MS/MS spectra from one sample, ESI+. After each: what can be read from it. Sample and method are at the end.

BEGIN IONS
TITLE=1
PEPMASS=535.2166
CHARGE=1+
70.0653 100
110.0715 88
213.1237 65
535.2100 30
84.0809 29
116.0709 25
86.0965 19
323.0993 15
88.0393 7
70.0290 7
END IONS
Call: Ion formula probably C23H31N6O9+. Eluted at 3.2 min.
Annotated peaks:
535.2100 = C23H31N6O9+ (precursor)
323.0993 = C13H15N4O6+
213.1237 = C10H17N2O3+
116.0709 = C5H10NO2+
110.0715 = C5H8N3+
88.0393 = C3H6NO2+
86.0965 = C5H12N+
84.0809 = C5H10N+
70.0653 = C4H8N+
70.0290 = C3H4NO+

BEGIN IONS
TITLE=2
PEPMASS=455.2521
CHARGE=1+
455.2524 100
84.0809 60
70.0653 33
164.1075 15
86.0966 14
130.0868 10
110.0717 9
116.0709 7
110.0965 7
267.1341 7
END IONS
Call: C21H35N4O7+; most likely C21H34N4O7 as [M+H]+. No structure assigned. Eluted at 3.3 min.
Annotated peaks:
455.2524 = C21H35N4O7+ (precursor)
267.1341 = C13H19N2O4+
164.1075 = C10H14NO+
130.0868 = C6H12NO2+
116.0709 = C5H10NO2+
110.0965 = C7H12N+
110.0717 = C5H8N3+
86.0966 = C5H12N+
84.0809 = C5H10N+
70.0653 = C4H8N+

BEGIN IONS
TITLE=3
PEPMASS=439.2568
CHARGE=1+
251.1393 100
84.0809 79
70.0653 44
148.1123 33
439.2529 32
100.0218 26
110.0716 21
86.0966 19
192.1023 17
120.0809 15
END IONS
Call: Small ions: 148.1123 C10H14N+, 120.0809 C8H10N+, 86.0966 C5H12N+, 84.0809 C5H10N+, 70.0653 C4H8N+. Often a marker: 86.0966 (leucine or isoleucine immonium), 84.0809 (lysine or pipecolate immonium), 70.0653 (proline immonium); isomers are possible. Ranked ion formulas (unconfirmed): C21H35N4O6+, score 0.12. Eluted at 3.4 min.

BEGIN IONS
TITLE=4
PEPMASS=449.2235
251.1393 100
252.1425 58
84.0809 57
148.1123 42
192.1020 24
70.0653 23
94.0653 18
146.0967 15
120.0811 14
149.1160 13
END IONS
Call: Small ions: 148.1123 C10H14N+, 146.0967 C10H12N+, 120.0811 C8H10N+, 94.0653 C6H8N+, 84.0809 C5H10N+, 70.0653 C4H8N+. Often a marker: 84.0809 (lysine or pipecolate immonium), 70.0653 (proline immonium); isomers are possible. Eluted at 3.4 min.

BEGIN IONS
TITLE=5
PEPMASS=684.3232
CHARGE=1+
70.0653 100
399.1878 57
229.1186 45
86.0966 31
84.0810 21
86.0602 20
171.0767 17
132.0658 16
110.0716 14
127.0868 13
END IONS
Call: Small ions: 171.0767 C7H11N2O3+, 132.0658 C5H10NO3+, 86.0966 C5H12N+, 86.0602 C4H8NO+, 84.0810 C5H10N+, 70.0653 C4H8N+. Often a marker: 86.0966 (leucine or isoleucine immonium), 84.0810 (lysine or pipecolate immonium), 70.0653 (proline immonium); isomers are possible. Eluted at 3.4 min.

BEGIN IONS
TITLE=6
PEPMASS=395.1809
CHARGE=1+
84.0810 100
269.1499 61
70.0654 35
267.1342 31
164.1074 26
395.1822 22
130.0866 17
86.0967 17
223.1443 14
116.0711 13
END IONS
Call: Small ions: 116.0711 C5H10NO2+, 86.0967 C5H12N+, 84.0810 C5H10N+, 70.0654 C4H8N+. Often a marker: 86.0967 (leucine or isoleucine immonium), 84.0810 (lysine or pipecolate immonium), 70.0654 (proline immonium); isomers are possible. Eluted at 3.5 min.

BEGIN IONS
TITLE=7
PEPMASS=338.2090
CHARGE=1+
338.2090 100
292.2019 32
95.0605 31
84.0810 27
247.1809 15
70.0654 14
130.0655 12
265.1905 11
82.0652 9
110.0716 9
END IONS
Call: Neutral losses: CH2O2 to 292.2019. Ranked ion formulas (unconfirmed): C17H28N3O4+, score 0.89. Top candidate: [M+H]+ of C17H27N3O4. Assuming C17H28N3O4+: peaks explained: 292.2019 C16H26N3O2+, 265.1905 C15H25N2O2+, 247.1809 C15H23N2O+, 130.0655 C9H8N+, 110.0716 C5H8N3+, 95.0605 C5H7N2+, 84.0810 C5H10N+, 82.0652 C5H8N+, 70.0654 C4H8N+. Eluted at 3.5 min.

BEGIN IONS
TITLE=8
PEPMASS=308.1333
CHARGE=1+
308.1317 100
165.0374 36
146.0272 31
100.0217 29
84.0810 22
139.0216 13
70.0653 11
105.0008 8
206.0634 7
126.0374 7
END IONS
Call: Ranked ion formulas (unconfirmed): C16H22NO3S+, score 0.78. Top candidate: [M+H]+ of C16H21NO3S. Assuming C16H22NO3S+: main product ions: 206.0634 C11H12NOS+, 165.0374 C9H9OS+, 146.0272 C5H8NO2S+, 139.0216 C7H7OS+, 126.0374 C6H8NS+, 105.0008 C3H5O2S+, 100.0217 C4H6NS+, 84.0810 C5H10N+, 70.0653 C4H8N+. Eluted at 3.7 min.

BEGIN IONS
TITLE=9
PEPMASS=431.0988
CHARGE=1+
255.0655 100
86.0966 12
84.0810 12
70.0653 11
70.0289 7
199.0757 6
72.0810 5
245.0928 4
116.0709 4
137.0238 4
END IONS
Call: Neutral losses: C6H8O6 to 255.0655. Small ions: 86.0966 C5H12N+, 84.0810 C5H10N+, 70.0653 C4H8N+, 70.0289 C3H4NO+. Eluted at 3.7 min.

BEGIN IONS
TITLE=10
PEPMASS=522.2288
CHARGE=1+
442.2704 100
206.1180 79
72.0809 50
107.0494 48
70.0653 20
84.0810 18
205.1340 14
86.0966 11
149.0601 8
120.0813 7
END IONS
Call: Neutral losses: SO3 to 442.2704. Small ions: 120.0813 C8H10N+, 86.0966 C5H12N+, 84.0810 C5H10N+, 72.0809 C4H10N+, 70.0653 C4H8N+. Often a marker: 84.0810 (lysine or pipecolate immonium), 70.0653 (proline immonium); isomers are possible. Eluted at 3.7 min.

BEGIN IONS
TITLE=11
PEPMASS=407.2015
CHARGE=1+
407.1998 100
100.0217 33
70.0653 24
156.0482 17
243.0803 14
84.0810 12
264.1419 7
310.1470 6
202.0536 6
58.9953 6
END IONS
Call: Small ions: 84.0810 C5H10N+, 70.0653 C4H8N+. Often a marker: 84.0810 (lysine or pipecolate immonium), 70.0653 (proline immonium); isomers are possible. Ranked ion formulas (unconfirmed): C21H31N2O4S+, score 0.27. Eluted at 3.8 min.

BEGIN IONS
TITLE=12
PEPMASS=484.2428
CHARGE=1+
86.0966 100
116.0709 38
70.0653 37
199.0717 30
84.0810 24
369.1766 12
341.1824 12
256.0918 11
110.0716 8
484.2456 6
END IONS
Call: Small ions: 116.0709 C5H10NO2+, 86.0966 C5H12N+, 84.0810 C5H10N+, 70.0653 C4H8N+. Often a marker: 84.0810 (lysine or pipecolate immonium), 70.0653 (proline immonium); isomers are possible. Eluted at 3.9 min.

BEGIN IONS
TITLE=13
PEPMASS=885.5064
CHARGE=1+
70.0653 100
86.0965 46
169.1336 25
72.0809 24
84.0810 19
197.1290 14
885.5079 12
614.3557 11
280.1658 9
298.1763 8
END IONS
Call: Small ions: 86.0965 C5H12N+, 84.0810 C5H10N+, 72.0809 C4H10N+, 70.0653 C4H8N+. Often a marker: 86.0965 (leucine or isoleucine immonium), 84.0810 (lysine or pipecolate immonium), 70.0653 (proline immonium); isomers are possible. Eluted at 4.1 min.

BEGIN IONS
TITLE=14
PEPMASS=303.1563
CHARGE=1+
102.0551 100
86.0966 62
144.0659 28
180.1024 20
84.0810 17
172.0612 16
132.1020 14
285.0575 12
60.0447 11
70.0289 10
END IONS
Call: C13H23N2O6+; most likely C13H22N2O6 as [M+H]+. No structure assigned. Eluted at 4.1 min.
Annotated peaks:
180.1024 = C10H14NO2+
172.0612 = C7H10NO4+
144.0659 = C6H10NO3+
132.1020 = C6H14NO2+
102.0551 = C4H8NO2+
86.0966 = C5H12N+
84.0810 = C5H10N+
70.0289 = C3H4NO+
60.0447 = C2H6NO+

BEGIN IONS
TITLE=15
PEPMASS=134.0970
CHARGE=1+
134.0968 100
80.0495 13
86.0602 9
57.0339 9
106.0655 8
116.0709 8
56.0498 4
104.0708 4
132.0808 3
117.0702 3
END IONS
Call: Composition C9H12N+; not identified further. Possibly formed in the source. Eluted at 4.2 min.

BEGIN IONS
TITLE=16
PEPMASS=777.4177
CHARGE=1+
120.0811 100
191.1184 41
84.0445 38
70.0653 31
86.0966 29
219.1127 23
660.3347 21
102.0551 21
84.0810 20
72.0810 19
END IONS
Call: C36H57N8O11+; most likely C36H56N8O11 as [M+H]+. No structure assigned. Eluted at 4.2 min.
Annotated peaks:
660.3347 = C31H46N7O9+
219.1127 = C12H15N2O2+
191.1184 = C11H15N2O+
120.0811 = C8H10N+
102.0551 = C4H8NO2+
86.0966 = C5H12N+
84.0810 = C5H10N+
84.0445 = C4H6NO+
72.0810 = C4H10N+
70.0653 = C4H8N+

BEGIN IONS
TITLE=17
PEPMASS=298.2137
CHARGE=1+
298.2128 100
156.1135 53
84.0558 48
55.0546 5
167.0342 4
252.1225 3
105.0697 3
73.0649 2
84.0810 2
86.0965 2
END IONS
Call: Ion formula probably C15H28N3O3+. This ion alone may not settle the call. Eluted at 4.2 min.
Annotated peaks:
298.2128 = C15H28N3O3+ (precursor)
156.1135 = C7H14N3O+
105.0697 = C8H9+
84.0810 = C5H10N+
84.0558 = C3H6N3+
73.0649 = C4H9O+
55.0546 = C4H7+

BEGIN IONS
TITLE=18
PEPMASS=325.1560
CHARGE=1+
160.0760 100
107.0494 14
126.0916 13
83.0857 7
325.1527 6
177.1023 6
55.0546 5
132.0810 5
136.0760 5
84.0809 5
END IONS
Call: Tentatively O=C(CCc1ccc(O)cc1)NCCc1c[nH]c2ccc(O)cc12 (C19H20N2O3, [M+H]+). Class: Indoles and derivatives. Eluted at 4.3 min.
Annotated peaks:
325.1527 = C19H21N2O3+ (precursor)
177.1023 = C10H13N2O+
160.0760 = C10H10NO+
136.0760 = C8H10NO+
132.0810 = C9H10N+
126.0916 = C7H12NO+
107.0494 = C7H7O+
84.0809 = C5H10N+
83.0857 = C6H11+
55.0546 = C4H7+
Ranked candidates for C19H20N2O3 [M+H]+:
O=C(CCc1ccc(O)cc1)NCCc1c[nH]c2ccc(O)cc12 (0.64)
other (0.36)

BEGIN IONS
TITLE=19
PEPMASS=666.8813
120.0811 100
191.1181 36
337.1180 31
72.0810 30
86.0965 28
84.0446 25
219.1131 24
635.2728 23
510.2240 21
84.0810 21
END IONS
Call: Small ions: 120.0811 C8H10N+, 86.0965 C5H12N+, 84.0810 C5H10N+, 84.0446 C4H6NO+, 72.0810 C4H10N+. Often a marker: 120.0811 (phenylalanine immonium), 86.0965 (leucine or isoleucine immonium), 84.0810 (lysine or pipecolate immonium); isomers are possible. Eluted at 4.3 min.

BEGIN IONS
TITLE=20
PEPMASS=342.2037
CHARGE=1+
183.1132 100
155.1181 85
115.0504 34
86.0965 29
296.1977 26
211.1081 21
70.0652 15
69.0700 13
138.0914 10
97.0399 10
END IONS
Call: C16H28N3O5+; most likely C16H27N3O5 as [M+H]+. No structure assigned. Class: Carboxylic acids and derivatives. Eluted at 4.4 min.
Annotated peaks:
296.1977 = C15H26N3O3+ (CH2O2 lost)
211.1081 = C10H15N2O3+
183.1132 = C9H15N2O2+
155.1181 = C8H15N2O+
138.0914 = C8H12NO+
115.0504 = C4H7N2O2+
97.0399 = C4H5N2O+
86.0965 = C5H12N+
70.0652 = C4H8N+
69.0700 = C5H9+

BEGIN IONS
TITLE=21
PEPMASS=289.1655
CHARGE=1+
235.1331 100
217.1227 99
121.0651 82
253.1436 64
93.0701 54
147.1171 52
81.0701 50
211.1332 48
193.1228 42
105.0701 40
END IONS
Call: Neutral losses: 2 H2O to 253.1436, 3 H2O to 235.1331. Small ions: 93.0701 C7H9+, 81.0701 C6H9+. Eluted at 4.4 min.

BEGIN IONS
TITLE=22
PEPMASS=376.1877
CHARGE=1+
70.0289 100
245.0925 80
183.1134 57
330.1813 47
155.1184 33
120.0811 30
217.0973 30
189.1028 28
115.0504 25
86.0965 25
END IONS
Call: [M+H]+ of C19H25N3O5; a weak lead is CCC(C)C(NC(=O)CC1NC(=O)C(Cc2ccccc2)NC1=O)C(=O)O or something close to it. Eluted at 4.4 min.
Annotated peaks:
330.1813 = C18H24N3O3+ (CH2O2 lost)
245.0925 = C13H13N2O3+
217.0973 = C12H13N2O2+
189.1028 = C11H13N2O+
183.1134 = C9H15N2O2+
155.1184 = C8H15N2O+
120.0811 = C8H10N+
115.0504 = C4H7N2O2+
86.0965 = C5H12N+
70.0289 = C3H4NO+
Ranked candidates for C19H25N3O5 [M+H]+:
CCC(C)C(NC(=O)CC1NC(=O)C(Cc2ccccc2)NC1=O)C(=O)O (0.33)
other (0.67)

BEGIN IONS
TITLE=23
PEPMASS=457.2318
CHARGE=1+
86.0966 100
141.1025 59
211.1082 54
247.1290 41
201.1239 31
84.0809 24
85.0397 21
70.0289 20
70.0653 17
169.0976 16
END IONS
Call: Small ions: 86.0966 C5H12N+, 85.0397 C3H5N2O+, 84.0809 C5H10N+, 70.0653 C4H8N+, 70.0289 C3H4NO+. Often a marker: 86.0966 (leucine or isoleucine immonium), 84.0809 (lysine or pipecolate immonium), 70.0653 (proline immonium); isomers are possible. Ranked ion formulas (unconfirmed): C25H33N2O6+, score 0.32; C20H33N4O8+, score 0.12. Eluted at 4.4 min.

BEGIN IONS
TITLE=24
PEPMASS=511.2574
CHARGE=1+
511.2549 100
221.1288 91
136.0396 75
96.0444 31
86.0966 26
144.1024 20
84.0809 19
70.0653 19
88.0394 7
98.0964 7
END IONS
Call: Small ions: 144.1024 C7H14NO2+, 98.0964 C6H12N+, 88.0394 C3H6NO2+, 86.0966 C5H12N+, 84.0809 C5H10N+, 70.0653 C4H8N+. Often a marker: 84.0809 (lysine or pipecolate immonium), 70.0653 (proline immonium); isomers are possible. Eluted at 4.4 min.

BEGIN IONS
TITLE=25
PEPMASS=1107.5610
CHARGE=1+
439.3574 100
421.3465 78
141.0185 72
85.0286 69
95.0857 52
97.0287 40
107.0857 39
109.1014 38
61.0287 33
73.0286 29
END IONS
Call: [M+H]+ of C53H86O24; a weak lead is CC1(C)CC2C3=CCC4C5(C)CCC(OC6OC(C(=O)O)C(O)C(O)C6OC6OC(CO)C(O)C(O)C6OC6OC(CO)C(O)C(O)C6O)C(C)(CO)C5CCC4(C)C3(C)CCC2(C)C(OC2OCC(O)C(O)C2O)C1O or something close to it. Class: Prenol lipids. Eluted at 4.5 min.
Annotated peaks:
439.3574 = C30H47O2+
421.3465 = C30H45O+
141.0185 = C6H5O4+
109.1014 = C8H13+
107.0857 = C8H11+
97.0287 = C5H5O2+
95.0857 = C7H11+
85.0286 = C4H5O2+
73.0286 = C3H5O2+
61.0287 = C2H5O2+
Ranked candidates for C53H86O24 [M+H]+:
Soyasaponin A2, CC1(C)CC2C3=CCC4C5(C)CCC(OC6OC(C(=O)O)C(O)C(O)C6OC6OC(CO)C(O)C(O)C6O)C(C)(CO)C5CCC4(C)C3(C)CCC2(C)C(OC2OCC(O)C(OC3OC(CO)C(O)C(O)C3O)C2O)C1O (0.30)
CC1(C)CC2C3=CCC4C5(C)CCC(OC6OC(C(=O)O)C(O)C(O)C6OC6OC(CO)C(O)C(O)C6O)C(C)(CO)C5CCC4(C)C3(C)CCC2(C)C(OC2OCC(O)C(O)C2OC2OC(CO)C(O)C(O)C2O)C1O (0.12)
CC1(C)CC2C3=CCC4C5(C)CCC(OC6OC(C(=O)O)C(O)C(O)C6OC6OC(CO)C(O)C(O)C6OC6OC(CO)C(O)C(O)C6O)C(C)(CO)C5CCC4(C)C3(C)CCC2(C)C(OC2OCC(O)C(O)C2O)C1O (0.06)
CC1(C)CC(O)C2(CO)C(O)CC3(C)C(=CCC4C5(C)CCC(OC6OC(C(=O)O)C(O)C(OC7OCC(O)C(O)C7OC7OC(CO)C(O)C(O)C7O)C6OC6OC(CO)C(O)C(O)C6O)C(C)(C)C5CCC43C)C2C1 (0.06)
other (0.46)

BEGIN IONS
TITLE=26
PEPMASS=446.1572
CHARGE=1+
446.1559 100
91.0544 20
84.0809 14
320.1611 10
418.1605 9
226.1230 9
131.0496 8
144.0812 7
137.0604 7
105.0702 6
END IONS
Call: Neutral losses: CO to 418.1605. Ranked ion formulas (unconfirmed): C21H24N3O8+, score 0.70; C25H24N3O3S+, score 0.08. Top candidate: [M+H]+ of C21H23N3O8. Assuming C21H24N3O8+: peaks explained: 418.1605 C20H24N3O7+, 226.1230 C15H16NO+, 144.0812 C10H10N+, 137.0604 C8H9O2+, 131.0496 C9H7O+, 105.0702 C8H9+, 91.0544 C7H7+, 84.0809 C5H10N+. Eluted at 4.5 min.

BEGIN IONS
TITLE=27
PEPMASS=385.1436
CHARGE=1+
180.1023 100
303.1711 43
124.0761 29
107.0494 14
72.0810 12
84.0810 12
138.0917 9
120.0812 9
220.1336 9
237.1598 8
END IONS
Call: Small ions: 120.0812 C8H10N+, 84.0810 C5H10N+, 72.0810 C4H10N+. Ranked ion formulas (unconfirmed): C17H25N2O6S+, score 0.19. Eluted at 4.5 min.

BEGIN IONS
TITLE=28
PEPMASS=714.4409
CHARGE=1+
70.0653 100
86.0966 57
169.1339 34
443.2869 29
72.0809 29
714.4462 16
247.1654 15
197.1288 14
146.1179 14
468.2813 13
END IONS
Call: Small ions: 86.0966 C5H12N+, 72.0809 C4H10N+, 70.0653 C4H8N+. Often a marker: 86.0966 (leucine or isoleucine immonium), 70.0653 (proline immonium); isomers are possible. Eluted at 4.6 min.

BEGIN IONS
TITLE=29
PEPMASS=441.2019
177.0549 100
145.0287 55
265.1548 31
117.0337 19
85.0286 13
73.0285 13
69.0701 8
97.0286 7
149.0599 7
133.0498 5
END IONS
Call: Likely Diferuloyl putrescine, COc1cc(C=CC(=O)NCCCCNC(=O)C=Cc2ccc(O)c(OC)c2)ccc1O (C24H28N2O6, [M+H]+). Class: Cinnamic acids and derivatives. Eluted at 4.7 min.
Annotated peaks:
265.1548 = C14H21N2O3+ (piece *NCCCCNC(=O)C=Cc1ccc(O)c(OC)c1)
177.0549 = C10H9O3+ feruloyl acylium
149.0599 = C9H9O2+ (piece *C=Cc1ccc(O)c(OC)c1)
145.0287 = C9H5O2+
133.0498 = C5H9O4+
117.0337 = C8H5O+
97.0286 = C5H5O2+
85.0286 = C4H5O2+
73.0285 = C3H5O2+
69.0701 = C5H9+
Ranked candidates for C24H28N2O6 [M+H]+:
Diferuloyl putrescine, COc1cc(C=CC(=O)NCCCCNC(=O)C=Cc2ccc(O)c(OC)c2)ccc1O (0.84)
other (0.16)

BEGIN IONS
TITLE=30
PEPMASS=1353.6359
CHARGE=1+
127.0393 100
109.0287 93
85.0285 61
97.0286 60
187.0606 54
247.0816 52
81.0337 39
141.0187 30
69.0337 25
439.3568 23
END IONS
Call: Ion formula probably C63H101O31+. Eluted at 4.8 min.
Annotated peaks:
439.3568 = C30H47O2+
247.0816 = C10H15O7+
187.0606 = C8H11O5+
141.0187 = C6H5O4+
127.0393 = C6H7O3+
109.0287 = C6H5O2+
97.0286 = C5H5O2+
85.0285 = C4H5O2+
81.0337 = C5H5O+
69.0337 = C4H5O+

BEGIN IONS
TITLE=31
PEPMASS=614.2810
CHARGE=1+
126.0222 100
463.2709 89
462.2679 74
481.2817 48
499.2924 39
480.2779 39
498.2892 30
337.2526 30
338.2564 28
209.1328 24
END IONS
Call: Ranked ion formulas (unconfirmed): C33H44NO8S+, score 0.10. Eluted at 5.1 min.

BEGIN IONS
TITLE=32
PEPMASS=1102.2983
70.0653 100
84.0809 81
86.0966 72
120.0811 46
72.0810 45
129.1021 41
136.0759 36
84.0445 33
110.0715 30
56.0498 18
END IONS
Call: Small ions: 120.0811 C8H10N+, 86.0966 C5H12N+, 84.0809 C5H10N+, 84.0445 C4H6NO+, 72.0810 C4H10N+, 70.0653 C4H8N+, 56.0498 C3H6N+. Often a marker: 120.0811 (phenylalanine immonium), 86.0966 (leucine or isoleucine immonium), 84.0809 (lysine or pipecolate immonium); isomers are possible. Eluted at 5.2 min.

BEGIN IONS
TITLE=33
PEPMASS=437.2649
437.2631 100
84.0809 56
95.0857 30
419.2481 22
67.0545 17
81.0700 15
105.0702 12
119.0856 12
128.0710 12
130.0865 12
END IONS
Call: Ion formula probably C23H37N2O6+. Eluted at 5.2 min.
Annotated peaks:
437.2631 = C23H37N2O6+ (precursor)
130.0865 = C6H12NO2+
128.0710 = C6H10NO2+
119.0856 = C9H11+
105.0702 = C8H9+
95.0857 = C7H11+
84.0809 = C5H10N+
81.0700 = C6H9+
67.0545 = C5H7+

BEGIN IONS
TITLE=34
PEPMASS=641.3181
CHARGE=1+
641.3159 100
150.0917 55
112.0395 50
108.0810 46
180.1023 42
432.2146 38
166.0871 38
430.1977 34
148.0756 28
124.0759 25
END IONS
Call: Small ions: 112.0395 C5H6NO2+, 108.0810 C7H10N+. Eluted at 5.3 min.

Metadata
Sample origin: Mus musculus
MS platform: Q Exactive
Method: Q Exactive
Strain: C57BL/6J
Material: feces
Data set: Hyperglycemic Gut Antibiotic Resilience
